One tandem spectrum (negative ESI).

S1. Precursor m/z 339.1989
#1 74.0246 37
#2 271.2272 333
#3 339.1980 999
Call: Tentative composition C19H31O3S-. This scan alone may not settle the call. tR 6.5 min. Energy setting: 30.

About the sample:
Sample origin: Mus musculus
Mass spectrometer: Thermo Orbitrap Exploris 120
Preparation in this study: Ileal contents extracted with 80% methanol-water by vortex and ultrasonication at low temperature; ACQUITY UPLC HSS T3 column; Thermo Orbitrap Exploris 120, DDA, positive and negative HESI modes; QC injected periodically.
Extract: 80% methanol-water
Treatment: saline control (gavage)
Material: ileal contents
Strain: C57BL/6J
Dose: 0 mg/kg
Time: 8 weeks
Study: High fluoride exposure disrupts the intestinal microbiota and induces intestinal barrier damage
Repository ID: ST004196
